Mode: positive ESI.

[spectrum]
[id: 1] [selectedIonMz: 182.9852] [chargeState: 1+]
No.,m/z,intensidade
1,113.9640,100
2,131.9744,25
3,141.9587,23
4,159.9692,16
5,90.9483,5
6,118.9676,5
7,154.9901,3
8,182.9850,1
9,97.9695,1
Likely inorganic or metal-containing ion. tR 267 s.

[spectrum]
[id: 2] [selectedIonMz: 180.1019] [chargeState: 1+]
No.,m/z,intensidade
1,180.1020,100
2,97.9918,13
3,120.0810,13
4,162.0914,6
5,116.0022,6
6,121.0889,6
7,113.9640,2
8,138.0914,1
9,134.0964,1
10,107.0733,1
Composition C10H14NO2+; not identified further. tR 257 s.
Peaks: m/z 120.0810 C8H10N+ (C2H4O2 lost); m/z 134.0964 C9H12N+ (CH2O2 lost); m/z 138.0914 C8H12NO+ (C2H2O lost); m/z 162.0914 C10H12NO+ (H2O lost); m/z 180.1020 C10H14NO2+ precursor

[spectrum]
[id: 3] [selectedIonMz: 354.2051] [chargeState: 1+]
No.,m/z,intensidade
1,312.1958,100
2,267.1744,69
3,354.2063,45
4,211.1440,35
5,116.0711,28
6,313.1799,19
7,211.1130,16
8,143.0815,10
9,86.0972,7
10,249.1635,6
Tentative composition C22H28NO3+. Another ion of the same compound would help confirm this. tR 255 s.
Peaks: m/z 86.0972 C5H12N+; m/z 116.0711 C5H10NO2+; m/z 211.1130 C15H15O+; m/z 249.1635 C19H21+; m/z 267.1744 C19H23O+ (C3H5NO2 lost); m/z 312.1958 C20H26NO2+ (C2H2O lost); m/z 313.1799 C20H25O3+ (C2H3N lost); m/z 354.2063 C22H28NO3+ precursor

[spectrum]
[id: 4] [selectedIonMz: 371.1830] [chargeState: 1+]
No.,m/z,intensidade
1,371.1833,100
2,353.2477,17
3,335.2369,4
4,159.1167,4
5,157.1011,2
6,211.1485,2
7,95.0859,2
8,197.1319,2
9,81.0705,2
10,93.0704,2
Tentative composition C20H28NaO5+. tR 254 s.
Peaks: m/z 81.0705 C6H9+; m/z 93.0704 C7H9+; m/z 95.0859 C7H11+; m/z 157.1011 C12H13+; m/z 159.1167 C12H15+; m/z 197.1319 C15H17+; m/z 211.1485 C16H19+; m/z 371.1833 C20H28NaO5+ precursor

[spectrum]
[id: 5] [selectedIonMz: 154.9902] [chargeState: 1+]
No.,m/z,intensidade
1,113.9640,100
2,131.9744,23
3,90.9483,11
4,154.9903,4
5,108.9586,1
Likely inorganic or metal-containing ion. tR 277 s.

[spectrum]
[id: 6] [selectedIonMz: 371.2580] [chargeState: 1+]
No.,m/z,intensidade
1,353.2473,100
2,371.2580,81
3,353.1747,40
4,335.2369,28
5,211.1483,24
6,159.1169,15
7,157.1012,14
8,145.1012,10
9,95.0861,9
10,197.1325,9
Likely formula C24H38O5 ([M+H-2H2O]+, ion C24H35O3+). Likely class: Steroids and steroid derivatives. tR 264 s.
Possible structures for C24H38O5 [M+H-2H2O]+ (probability): 12% CC(CCC(=O)O)C1CCC2C3C(=CC(O)C12C)C1(C)CCC(O)CC1CC3O; 10% CC(CCC(=O)O)C1CCC2C3C(=O)C(O)C4CC(O)CCC4(C)C3CCC12C; 3% CC(CCC(=O)O)C1CCC2C3C(O)C=C4CC(O)CCC4(C)C3C(O)CC12C; 75% none of these
Peaks: m/z 95.0861 C7H11+; m/z 145.1012 C11H13+; m/z 157.1012 C12H13+; m/z 159.1169 C12H15+; m/z 197.1325 C15H17+; m/z 211.1483 C16H19+; m/z 335.2369 C24H31O+ (2 H2O lost); m/z 353.2473 C24H33O2+ (H2O lost); m/z 371.2580 C24H35O3+ precursor

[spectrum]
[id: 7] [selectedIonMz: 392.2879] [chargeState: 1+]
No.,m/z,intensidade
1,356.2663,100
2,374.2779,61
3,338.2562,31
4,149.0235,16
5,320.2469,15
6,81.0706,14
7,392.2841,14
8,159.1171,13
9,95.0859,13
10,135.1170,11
Composition C24H39O4+; not identified further. What was isolated is the M+1 isotope of that ion. tR 271 s.

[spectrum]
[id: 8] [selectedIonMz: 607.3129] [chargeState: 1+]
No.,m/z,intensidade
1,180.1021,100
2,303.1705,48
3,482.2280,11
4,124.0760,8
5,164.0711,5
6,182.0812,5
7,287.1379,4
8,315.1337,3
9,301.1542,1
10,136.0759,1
Likely formula C33H42N4O7 ([M+H]+, ion C33H43N4O7+). Likely class: Tetrapyrroles and derivatives. tR 273 s.
Peaks: m/z 124.0760 C7H10NO+; m/z 164.0711 C9H10NO2+; m/z 180.1021 C10H14NO2+; m/z 182.0812 C9H12NO3+; m/z 303.1705 C17H23N2O3+; m/z 482.2280 C26H32N3O6+

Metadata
Organism or sample type: Mus musculus
Instrument: Q Exactive
Preparation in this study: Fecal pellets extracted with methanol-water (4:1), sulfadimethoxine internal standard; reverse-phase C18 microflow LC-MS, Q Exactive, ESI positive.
Extract: methanol-water (4:1)
Health: healthy
Method: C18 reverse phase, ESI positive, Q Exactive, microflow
Material: feces
Diet phase: returned to normal diet
Time: day 82
Treatment: iron-deficient diet
Title: 09182020 Mouse diet study microflow
Keywords: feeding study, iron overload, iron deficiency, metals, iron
